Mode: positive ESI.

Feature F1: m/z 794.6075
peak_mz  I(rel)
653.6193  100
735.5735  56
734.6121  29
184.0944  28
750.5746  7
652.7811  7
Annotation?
Tentative composition C46H85NO7P+. This scan alone may not settle the call. Elutes at 1303 s.

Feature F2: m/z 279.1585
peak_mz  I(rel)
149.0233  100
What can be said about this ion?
Likely formula C16H22O4 ([M+H]+, ion C16H23O4+). Class: Benzene and substituted derivatives. Confidence 0.79. Elutes at 1073 s.
Peaks: 149.0233 = C8H5O3+
Ranked candidates for C16H22O4 [M+H]+: Dibutyl phthalate, CCCCOC(=O)c1ccccc1C(=O)OCCCC (27%); Diisobutyl phthalate, CC(C)COC(=O)c1ccccc1C(=O)OCC(C)C (6%); Octyl hydrogen phthalate, CCCCCCCCOC(=O)c1ccccc1C(=O)O (5%); none of these (62%)

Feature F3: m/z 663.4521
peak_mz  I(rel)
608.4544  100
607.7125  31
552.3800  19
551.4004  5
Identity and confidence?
The ion is C42H64O4P+. This scan alone may not settle the call. Some main peaks are unassigned, so the spectrum may be mixed. Elutes at 1271 s.

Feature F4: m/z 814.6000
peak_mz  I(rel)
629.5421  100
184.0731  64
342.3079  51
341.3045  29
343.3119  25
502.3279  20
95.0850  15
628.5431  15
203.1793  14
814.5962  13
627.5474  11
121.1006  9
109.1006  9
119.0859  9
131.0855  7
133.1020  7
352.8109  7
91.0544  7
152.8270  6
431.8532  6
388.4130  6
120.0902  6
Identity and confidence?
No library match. Formula: undetermined. Small ions: 131.0855 C10H11+, 121.1006 C9H13+, 119.0859 C9H11+, 109.1006 C8H13+, 95.0850 C7H11+, 91.0544 C7H7+. Elutes at 1064 s.

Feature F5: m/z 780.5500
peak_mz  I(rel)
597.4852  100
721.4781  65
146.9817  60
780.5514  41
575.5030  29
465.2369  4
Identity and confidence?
Likely formula C42H80NO8P ([M+Na]+, ion C42H80NNaO8P+). Class: Glycerophospholipids. Confidence 0.83. Elutes at 1142 s.
Peaks: 146.9817 = C2H5NaO4P+; 465.2369 = C23H39NaO6P+; 575.5030 = C37H67O4+; 721.4781 = C39H71NaO8P+; 780.5514 = C42H80NNaO8P+ (precursor)

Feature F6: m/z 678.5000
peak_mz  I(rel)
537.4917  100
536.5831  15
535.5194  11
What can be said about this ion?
Tentative composition C44H69ClNO2+. This scan alone may not settle the call. Confidence 0.70. Elutes at 1087 s.
Peaks: 537.4917 = C37H63NO+•

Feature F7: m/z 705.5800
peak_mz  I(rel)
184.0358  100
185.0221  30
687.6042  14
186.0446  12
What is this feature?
Tentative composition C40H82O7P+. This scan alone may not settle the call. Elutes at 1105 s.

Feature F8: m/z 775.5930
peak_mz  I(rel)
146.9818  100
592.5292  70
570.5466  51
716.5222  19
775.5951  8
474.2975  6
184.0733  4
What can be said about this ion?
Tentative composition C42H84N2O8P+. This scan alone may not settle the call. Confidence 0.76. Elutes at 1175 s.
Peaks: 184.0733 = C5H15NO4P+; 474.2975 = C24H45NO6P+; 570.5466 = C35H72NO4+; 592.5292 = C37H70NO4+; 716.5222 = C39H75NO8P+; 775.5951 = C42H84N2O8P+ (precursor)

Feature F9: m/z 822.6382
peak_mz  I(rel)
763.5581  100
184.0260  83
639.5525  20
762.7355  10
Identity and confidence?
Tentative composition C48H89NO7P+. This scan alone may not settle the call. Elutes at 1309 s.

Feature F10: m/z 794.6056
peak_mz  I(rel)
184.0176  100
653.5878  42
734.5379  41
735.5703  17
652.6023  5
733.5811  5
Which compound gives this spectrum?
Tentative composition C46H85NO7P+. This scan alone may not settle the call. Elutes at 1253 s.

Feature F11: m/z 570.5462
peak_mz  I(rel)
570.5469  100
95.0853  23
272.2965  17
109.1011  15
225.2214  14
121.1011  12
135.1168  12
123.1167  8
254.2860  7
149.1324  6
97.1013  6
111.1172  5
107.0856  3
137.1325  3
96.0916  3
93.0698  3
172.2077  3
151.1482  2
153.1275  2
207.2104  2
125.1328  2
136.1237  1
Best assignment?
Tentative composition C35H72NO4+. This scan alone may not settle the call. Confidence 0.69. Elutes at 1195 s.
Peaks: 93.0698 = C7H9+; 95.0853 = C7H11+; 97.1013 = C7H13+; 107.0856 = C8H11+; 109.1011 = C8H13+; 111.1172 = C8H15+; 121.1011 = C9H13+; 123.1167 = C9H15+; 125.1328 = C9H17+; 135.1168 = C10H15+; 137.1325 = C10H17+; 149.1324 = C11H17+; 151.1482 = C11H19+; 153.1275 = C10H17O+; 207.2104 = C15H27+; 225.2214 = C15H29O+; 570.5469 = C35H72NO4+ (precursor)

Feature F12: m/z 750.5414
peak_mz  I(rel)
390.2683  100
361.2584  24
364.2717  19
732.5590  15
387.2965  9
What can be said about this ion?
The ion is C43H77NO7P+. This scan alone may not settle the call. Confidence 0.97. Elutes at 1232 s.

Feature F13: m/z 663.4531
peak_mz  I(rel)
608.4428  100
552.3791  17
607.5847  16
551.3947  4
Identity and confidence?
The ion is C42H64O4P+. This scan alone may not settle the call. Some main peaks are unassigned, so the spectrum may be mixed. Elutes at 1279 s.

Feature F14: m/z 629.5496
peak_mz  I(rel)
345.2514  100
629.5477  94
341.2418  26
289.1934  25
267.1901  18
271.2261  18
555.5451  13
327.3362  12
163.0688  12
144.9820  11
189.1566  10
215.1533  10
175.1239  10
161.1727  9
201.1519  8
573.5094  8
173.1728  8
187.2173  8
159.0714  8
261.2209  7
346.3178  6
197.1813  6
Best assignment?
Tentative composition C41H73O4+. This scan alone may not settle the call. Some main peaks are unassigned, so the spectrum may be mixed. Elutes at 1084 s.

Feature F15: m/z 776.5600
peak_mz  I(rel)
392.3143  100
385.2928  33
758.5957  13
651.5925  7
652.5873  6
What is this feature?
Tentative composition C45H79NO7P+. This scan alone may not settle the call. Confidence 0.60. Elutes at 1292 s.
Peaks: 392.3143 = C24H42NO3+

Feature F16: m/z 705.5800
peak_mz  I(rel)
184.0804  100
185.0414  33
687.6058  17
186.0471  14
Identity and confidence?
Tentative composition C40H82O7P+. This scan alone may not settle the call. Some main peaks are unassigned, so the spectrum may be mixed. Elutes at 1114 s.

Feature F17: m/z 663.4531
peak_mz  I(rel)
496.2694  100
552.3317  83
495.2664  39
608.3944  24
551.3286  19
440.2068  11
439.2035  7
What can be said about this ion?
[M+H]+ of C42H63O4P, probably Tris(2,4-di-tert-butylphenyl)phosphate, CC(C)(C)c1ccc(OP(=O)(Oc2ccc(C(C)(C)C)cc2C(C)(C)C)Oc2ccc(C(C)(C)C)cc2C(C)(C)C)c(C(C)(C)C)c1. Elutes at 1279 s.

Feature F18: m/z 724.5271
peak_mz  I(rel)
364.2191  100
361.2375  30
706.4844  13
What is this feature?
Likely the lipid PE 36:3 (C41H76NO8P, [M+H-H2O]+). This scan alone may not settle the call. Confidence 0.73. Elutes at 1212 s.
Peaks: 361.2375 = C22H33O4+

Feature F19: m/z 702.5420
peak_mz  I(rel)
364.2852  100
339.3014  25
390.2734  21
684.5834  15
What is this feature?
Tentative composition C39H77NO7P+. This scan alone may not settle the call. Confidence 0.72. Elutes at 1308 s.
Peaks: 364.2852 = C22H38NO3+

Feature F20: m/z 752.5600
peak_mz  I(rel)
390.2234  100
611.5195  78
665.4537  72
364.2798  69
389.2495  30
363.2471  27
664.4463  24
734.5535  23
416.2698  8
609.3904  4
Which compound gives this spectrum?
Tentative composition C43H79NO7P+. This scan alone may not settle the call. Elutes at 1276 s.

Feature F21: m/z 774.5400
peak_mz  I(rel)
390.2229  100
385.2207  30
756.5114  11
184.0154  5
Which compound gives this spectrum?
Tentatively the lipid PE 40:6 (C45H78NO8P, [M+H-H2O]+). Confidence 0.67. Elutes at 1196 s.
Peaks: 184.0154 = C7H7NO3P+; 390.2229 = C29H28N+; 756.5114 = C45H73O7P+•

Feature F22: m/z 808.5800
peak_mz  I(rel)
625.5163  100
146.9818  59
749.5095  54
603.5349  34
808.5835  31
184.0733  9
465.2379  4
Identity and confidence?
Tentative composition C44H84NNaO8P+. Confidence 0.64. Elutes at 1273 s.
Peaks: 146.9818 = C2H5NaO4P+; 465.2379 = C23H39NaO6P+; 603.5349 = C39H71O4+; 749.5095 = C41H75NaO8P+; 808.5835 = C44H84NNaO8P+ (precursor)

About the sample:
Sample origin: Homo sapiens
Instrument: LTQ Velos ETD
Study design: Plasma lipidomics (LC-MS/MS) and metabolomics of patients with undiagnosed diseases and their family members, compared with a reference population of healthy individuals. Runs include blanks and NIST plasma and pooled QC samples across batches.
Material: blood plasma
Method: LC-MS/MS lipidomics, positive mode
Clinical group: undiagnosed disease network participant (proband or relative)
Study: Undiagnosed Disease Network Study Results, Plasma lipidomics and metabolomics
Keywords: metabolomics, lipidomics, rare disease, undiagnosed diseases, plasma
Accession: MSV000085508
